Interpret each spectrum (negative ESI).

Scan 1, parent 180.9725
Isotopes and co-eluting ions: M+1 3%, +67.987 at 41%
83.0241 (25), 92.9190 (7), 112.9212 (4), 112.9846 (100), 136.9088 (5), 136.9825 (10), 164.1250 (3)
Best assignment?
Likely inorganic or metal-containing ion. Estimated probability 0.80. RT = 343 s

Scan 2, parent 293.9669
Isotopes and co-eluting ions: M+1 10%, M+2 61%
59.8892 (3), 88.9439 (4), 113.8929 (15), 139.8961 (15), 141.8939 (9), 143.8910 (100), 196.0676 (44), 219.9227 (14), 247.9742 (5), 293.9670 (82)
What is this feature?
Likely inorganic or metal-containing ion. Estimated probability 0.80. RT = 345 s

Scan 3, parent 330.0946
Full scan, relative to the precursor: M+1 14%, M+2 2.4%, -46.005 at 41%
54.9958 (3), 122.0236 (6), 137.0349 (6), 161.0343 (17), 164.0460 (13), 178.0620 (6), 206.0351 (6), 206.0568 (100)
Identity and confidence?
Ion formula probably C12H16N3O8-. This scan alone may not settle the call. Estimated probability 0.73. RT = 346 s.
Peaks:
206.0568: C9H8N3O3-
178.0620: C8H8N3O2-
164.0460: C7H6N3O2-
161.0343: C8H5N2O2-
122.0236: C6H4NO2-

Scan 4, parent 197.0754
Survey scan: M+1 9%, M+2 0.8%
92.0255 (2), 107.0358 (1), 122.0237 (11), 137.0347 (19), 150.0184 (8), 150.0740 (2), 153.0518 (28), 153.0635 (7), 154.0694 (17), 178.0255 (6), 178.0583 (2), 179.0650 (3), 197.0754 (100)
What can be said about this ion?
Losses from the precursor: HNCO to 154.0694. RT = 348 s

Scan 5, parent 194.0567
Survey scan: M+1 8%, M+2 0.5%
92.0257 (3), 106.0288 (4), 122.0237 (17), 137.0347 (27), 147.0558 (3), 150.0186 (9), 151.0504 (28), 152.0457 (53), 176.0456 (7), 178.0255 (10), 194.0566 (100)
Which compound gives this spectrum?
[M-H]- of C8H9N3O3; a weak lead is N'-(4-nitrophenyl)acetohydrazide, CC(=O)NNc1ccc([N+](=O)[O-])cc1 or something close to it. Estimated probability 0.51. RT = 350 s.
Ranked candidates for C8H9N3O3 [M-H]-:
0.33 N'-(4-nitrophenyl)acetohydrazide, CC(=O)NNc1ccc([N+](=O)[O-])cc1
0.67 other
Peaks:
194.0566: precursor
178.0255: C7H4N3O3-
176.0456: C8H6N3O2-
152.0457: C6H6N3O2-
151.0504: C7H7N2O2-
150.0186: C7H4NO3-
122.0237: C6H4NO2-
106.0288: C6H4NO-
92.0257: C4H2N3-

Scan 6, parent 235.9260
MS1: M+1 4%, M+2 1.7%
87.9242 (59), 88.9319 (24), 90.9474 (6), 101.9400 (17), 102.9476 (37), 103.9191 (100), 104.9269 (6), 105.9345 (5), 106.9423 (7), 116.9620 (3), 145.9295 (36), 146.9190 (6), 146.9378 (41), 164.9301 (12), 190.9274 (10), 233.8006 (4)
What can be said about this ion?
Likely inorganic or metal-containing ion. Estimated probability 0.80. RT = 377 s

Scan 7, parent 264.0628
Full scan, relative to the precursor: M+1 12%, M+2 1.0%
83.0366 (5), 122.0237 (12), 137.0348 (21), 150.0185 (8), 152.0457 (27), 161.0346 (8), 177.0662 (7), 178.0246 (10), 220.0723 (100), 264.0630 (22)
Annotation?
Likely formula C11H11N3O5 ([M-H]-, ion C11H10N3O5-). Estimated probability 0.89. RT = 388 s.
Peaks:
264.0630: precursor
220.0723: C10H10N3O3-
178.0246: C7H4N3O3-
177.0662: C9H9N2O2-
161.0346: C8H5N2O2-
152.0457: C6H6N3O2-
150.0185: C7H4NO3-
122.0237: C6H4NO2-

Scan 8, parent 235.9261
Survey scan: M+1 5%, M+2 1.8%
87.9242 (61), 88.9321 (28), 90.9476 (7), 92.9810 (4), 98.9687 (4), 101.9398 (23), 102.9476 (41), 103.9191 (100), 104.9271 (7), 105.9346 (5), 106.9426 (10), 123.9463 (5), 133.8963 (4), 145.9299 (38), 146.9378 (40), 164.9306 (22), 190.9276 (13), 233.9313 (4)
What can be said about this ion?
Likely inorganic or metal-containing ion. Estimated probability 0.80. RT = 398 s

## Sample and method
Source: Homo sapiens
Instrument: Thermo Q Exactive HF hybrid Orbitrap
Material: stool
Clinical group: no peanut allergy
Time: mid-childhood
Method: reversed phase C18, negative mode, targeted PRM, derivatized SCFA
Run details: treatment: control_mid-childhood; chromatography: Reversed phase; Acquity BEH C18 (150 x 2mm, 1.7um)
Title: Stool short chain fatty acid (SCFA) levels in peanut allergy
